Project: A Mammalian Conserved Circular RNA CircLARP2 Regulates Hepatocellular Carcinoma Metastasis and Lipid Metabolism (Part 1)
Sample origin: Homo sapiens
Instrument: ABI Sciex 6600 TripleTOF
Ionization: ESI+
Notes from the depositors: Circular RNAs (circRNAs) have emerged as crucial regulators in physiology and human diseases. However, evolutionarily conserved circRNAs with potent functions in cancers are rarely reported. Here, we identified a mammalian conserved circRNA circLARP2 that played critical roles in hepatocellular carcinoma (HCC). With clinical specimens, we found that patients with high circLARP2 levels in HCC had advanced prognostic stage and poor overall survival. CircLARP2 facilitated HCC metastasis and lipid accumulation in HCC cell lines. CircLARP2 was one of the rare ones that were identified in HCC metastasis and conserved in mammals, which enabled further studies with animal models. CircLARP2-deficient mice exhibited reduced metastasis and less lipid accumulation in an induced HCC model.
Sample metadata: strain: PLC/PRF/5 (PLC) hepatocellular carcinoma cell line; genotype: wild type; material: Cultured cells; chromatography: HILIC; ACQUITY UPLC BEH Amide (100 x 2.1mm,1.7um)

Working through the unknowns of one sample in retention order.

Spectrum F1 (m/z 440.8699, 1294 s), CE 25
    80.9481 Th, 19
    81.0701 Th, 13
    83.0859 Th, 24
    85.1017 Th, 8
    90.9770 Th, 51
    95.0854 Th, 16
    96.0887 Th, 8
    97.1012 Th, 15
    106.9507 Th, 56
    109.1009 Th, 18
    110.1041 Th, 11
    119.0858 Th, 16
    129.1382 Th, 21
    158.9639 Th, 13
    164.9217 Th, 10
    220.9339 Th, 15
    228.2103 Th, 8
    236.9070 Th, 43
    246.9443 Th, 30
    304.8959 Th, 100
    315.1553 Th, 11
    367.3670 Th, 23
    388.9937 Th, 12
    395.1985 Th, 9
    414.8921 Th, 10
By mass alone: 119.0858 C9H11+, 109.1009 C8H13+, 97.1012 C7H13+, 95.0854 C7H11+, 83.0859 C6H11+.

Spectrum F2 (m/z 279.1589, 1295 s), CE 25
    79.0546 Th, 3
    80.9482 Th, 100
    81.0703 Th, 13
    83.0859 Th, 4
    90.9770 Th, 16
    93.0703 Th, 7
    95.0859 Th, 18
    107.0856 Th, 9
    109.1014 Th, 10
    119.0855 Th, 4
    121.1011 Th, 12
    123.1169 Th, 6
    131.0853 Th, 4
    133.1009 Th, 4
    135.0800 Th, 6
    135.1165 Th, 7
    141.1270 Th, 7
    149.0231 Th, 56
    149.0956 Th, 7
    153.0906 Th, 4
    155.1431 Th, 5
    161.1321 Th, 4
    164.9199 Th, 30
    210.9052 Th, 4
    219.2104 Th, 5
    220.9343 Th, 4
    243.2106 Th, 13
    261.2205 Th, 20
Best ion formula, uncertain: C16H23O4+. The spectrum may be mixed.

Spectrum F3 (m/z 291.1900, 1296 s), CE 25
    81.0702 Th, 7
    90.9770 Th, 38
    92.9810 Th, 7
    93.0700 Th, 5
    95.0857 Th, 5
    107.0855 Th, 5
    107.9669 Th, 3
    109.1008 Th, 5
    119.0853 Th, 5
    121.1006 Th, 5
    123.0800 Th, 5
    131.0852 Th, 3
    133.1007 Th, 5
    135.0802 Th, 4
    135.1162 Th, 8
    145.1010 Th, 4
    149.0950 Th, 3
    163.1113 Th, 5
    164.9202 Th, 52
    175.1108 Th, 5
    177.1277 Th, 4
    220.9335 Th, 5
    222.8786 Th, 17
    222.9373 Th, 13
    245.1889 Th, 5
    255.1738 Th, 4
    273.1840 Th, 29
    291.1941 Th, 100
By mass alone: 119.0853 C9H11+, 109.1008 C8H13+, 95.0857 C7H11+, 93.0700 C7H9+, 81.0702 C6H9+.

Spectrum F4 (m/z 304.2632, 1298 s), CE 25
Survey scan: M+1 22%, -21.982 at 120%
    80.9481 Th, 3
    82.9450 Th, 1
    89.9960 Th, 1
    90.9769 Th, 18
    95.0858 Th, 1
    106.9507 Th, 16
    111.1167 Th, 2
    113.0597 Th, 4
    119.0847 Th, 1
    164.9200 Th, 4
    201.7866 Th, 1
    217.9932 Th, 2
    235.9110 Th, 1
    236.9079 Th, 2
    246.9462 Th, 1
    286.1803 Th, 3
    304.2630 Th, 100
By mass alone: 111.1167 C8H15+, 95.0858 C7H11+.

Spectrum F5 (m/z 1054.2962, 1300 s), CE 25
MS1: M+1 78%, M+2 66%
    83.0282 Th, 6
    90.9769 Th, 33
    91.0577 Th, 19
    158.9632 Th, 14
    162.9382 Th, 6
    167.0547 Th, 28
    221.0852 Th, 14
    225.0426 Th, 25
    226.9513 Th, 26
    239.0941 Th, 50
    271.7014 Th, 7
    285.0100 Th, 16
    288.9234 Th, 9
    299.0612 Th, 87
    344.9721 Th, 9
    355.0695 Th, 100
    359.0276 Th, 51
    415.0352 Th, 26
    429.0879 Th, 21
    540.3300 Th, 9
Reads as siloxane background ion.

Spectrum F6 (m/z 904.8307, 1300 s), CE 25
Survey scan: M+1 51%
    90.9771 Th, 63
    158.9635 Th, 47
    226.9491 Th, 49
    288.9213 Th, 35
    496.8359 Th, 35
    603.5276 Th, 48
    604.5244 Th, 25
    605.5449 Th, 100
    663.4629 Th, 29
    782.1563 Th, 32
Composition C57H110NO6+; not identified further. Some main peaks are unassigned, so the spectrum may be mixed.

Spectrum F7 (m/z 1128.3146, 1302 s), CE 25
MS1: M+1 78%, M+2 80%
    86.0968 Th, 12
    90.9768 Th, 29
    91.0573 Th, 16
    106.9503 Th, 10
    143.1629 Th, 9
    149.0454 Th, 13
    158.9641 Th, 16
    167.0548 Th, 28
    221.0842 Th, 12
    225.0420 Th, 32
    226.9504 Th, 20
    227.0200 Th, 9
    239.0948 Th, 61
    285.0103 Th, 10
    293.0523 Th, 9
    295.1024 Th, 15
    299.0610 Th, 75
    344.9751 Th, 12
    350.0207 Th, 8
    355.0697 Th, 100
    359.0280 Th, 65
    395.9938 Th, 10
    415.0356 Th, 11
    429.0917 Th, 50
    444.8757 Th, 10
Reads as siloxane background ion.

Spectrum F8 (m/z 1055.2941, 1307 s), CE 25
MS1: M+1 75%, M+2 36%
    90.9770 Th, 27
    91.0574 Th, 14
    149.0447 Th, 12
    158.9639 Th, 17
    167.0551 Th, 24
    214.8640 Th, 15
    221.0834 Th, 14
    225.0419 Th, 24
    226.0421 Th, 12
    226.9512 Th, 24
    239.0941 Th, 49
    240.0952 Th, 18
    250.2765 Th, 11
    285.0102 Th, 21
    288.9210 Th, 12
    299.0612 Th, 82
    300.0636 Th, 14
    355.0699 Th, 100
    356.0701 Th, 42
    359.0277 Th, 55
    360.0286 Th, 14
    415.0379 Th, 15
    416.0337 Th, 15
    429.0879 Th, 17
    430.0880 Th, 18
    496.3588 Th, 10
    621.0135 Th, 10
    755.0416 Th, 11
Reads as siloxane background ion.

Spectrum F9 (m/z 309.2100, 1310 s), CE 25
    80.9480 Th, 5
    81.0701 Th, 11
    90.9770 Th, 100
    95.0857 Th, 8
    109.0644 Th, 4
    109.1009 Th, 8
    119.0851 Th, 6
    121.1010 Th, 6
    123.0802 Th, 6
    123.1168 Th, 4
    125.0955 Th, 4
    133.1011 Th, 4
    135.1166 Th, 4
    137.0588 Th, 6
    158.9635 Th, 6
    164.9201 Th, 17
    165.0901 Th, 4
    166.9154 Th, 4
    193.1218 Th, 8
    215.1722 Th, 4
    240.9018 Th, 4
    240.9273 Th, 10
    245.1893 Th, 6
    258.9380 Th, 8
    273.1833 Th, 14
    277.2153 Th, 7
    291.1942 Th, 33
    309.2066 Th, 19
By mass alone: 121.1010 C9H13+, 109.1009 C8H13+, 95.0857 C7H11+, 81.0701 C6H9+.

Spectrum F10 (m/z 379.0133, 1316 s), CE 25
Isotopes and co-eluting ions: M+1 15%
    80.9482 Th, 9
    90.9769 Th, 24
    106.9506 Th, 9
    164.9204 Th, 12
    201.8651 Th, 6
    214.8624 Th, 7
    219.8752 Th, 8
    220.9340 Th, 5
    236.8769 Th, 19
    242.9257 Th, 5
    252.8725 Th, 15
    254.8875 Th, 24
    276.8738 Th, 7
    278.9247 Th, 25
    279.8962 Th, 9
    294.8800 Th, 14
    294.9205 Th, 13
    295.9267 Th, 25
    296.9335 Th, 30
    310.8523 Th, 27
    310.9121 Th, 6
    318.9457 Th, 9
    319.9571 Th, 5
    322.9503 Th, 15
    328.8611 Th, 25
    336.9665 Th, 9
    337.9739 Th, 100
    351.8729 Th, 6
Reads as inorganic or metal-containing ion.

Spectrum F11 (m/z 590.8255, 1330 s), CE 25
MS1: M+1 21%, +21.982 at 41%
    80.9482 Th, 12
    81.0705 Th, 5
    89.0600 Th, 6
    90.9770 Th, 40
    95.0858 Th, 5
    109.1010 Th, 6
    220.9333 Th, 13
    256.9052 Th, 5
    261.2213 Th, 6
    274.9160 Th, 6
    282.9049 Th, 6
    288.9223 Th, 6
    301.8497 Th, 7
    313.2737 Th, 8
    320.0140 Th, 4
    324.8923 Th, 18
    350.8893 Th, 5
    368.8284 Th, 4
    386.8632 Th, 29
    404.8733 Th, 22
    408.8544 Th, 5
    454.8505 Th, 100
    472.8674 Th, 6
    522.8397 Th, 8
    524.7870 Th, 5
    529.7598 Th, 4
Reads as inorganic or metal-containing ion.

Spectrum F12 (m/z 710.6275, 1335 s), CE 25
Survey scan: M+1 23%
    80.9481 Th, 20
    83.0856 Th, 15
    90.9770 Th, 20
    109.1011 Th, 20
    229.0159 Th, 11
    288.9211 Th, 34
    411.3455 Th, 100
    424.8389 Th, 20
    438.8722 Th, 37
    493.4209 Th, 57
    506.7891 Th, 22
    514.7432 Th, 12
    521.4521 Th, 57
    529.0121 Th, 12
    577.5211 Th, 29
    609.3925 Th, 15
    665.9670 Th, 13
Composition C43H84NO6+; not identified further.

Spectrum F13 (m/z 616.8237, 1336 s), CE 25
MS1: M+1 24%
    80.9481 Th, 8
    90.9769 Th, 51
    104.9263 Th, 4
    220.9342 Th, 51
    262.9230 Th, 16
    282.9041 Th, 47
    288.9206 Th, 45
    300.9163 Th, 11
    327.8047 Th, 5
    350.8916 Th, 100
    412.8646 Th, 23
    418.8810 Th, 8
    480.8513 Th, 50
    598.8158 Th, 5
Reads as inorganic or metal-containing ion.

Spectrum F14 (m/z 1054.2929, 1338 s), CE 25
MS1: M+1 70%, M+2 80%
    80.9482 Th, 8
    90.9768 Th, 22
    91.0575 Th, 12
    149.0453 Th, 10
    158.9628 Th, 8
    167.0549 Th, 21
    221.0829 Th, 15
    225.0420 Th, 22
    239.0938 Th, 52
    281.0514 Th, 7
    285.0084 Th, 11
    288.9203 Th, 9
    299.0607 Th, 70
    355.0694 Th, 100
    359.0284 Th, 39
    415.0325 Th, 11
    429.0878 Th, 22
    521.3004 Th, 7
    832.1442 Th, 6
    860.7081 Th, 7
Reads as siloxane background ion.

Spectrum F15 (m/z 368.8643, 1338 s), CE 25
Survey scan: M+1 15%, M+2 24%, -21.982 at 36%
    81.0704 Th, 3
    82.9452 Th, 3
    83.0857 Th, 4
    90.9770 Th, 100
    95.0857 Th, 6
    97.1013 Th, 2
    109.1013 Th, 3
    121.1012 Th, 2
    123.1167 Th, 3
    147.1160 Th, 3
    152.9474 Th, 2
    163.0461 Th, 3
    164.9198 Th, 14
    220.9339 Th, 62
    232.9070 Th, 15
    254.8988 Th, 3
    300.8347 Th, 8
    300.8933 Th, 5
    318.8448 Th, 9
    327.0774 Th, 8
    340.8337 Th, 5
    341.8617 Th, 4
Reads as inorganic or metal-containing ion.

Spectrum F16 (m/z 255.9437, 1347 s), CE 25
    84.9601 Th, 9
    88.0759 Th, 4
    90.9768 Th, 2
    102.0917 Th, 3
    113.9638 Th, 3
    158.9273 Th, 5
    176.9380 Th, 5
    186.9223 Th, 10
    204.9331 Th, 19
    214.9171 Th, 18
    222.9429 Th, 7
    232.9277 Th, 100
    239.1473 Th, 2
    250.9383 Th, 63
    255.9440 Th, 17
Reads as inorganic or metal-containing ion. The spectrum may be mixed.

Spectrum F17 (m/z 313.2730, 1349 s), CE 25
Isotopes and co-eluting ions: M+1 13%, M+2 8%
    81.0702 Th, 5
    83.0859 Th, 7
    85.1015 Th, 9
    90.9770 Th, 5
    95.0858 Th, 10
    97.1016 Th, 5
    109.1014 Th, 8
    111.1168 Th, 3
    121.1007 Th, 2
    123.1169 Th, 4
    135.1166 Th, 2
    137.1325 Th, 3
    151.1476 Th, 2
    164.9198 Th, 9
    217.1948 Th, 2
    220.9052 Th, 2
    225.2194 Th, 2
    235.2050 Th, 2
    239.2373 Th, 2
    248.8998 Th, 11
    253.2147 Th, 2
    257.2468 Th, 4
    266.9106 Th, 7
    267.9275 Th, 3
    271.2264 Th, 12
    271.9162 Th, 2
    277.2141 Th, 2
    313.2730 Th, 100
Assigned ions: 271.2264 C16H31O3+, 95.0858 C7H11+, 85.1015 C6H13+. Likely the lipid MG 16:0 (C19H38O4, [M+H-H2O]+).

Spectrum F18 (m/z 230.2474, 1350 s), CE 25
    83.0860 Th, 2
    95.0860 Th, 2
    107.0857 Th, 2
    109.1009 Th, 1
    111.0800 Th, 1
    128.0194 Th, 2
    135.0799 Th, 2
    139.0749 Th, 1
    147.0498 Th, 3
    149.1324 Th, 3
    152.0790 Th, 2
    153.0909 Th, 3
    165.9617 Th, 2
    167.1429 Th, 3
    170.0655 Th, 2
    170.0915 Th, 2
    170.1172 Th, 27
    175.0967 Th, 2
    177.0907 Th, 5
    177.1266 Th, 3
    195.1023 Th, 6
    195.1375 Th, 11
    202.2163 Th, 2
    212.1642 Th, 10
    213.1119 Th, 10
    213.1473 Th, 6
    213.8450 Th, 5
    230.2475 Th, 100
Best ion formula, uncertain: C14H32NO+. The call may need more than this one scan. The spectrum may be mixed.

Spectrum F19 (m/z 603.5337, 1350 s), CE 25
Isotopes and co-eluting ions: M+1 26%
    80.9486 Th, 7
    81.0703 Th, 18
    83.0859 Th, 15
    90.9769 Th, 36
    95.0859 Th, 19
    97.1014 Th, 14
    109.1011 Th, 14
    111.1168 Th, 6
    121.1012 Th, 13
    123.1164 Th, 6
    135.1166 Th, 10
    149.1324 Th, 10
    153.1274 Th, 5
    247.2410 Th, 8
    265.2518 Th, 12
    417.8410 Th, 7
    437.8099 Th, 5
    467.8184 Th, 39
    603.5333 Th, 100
Best ion formula, uncertain: C39H71O4+.
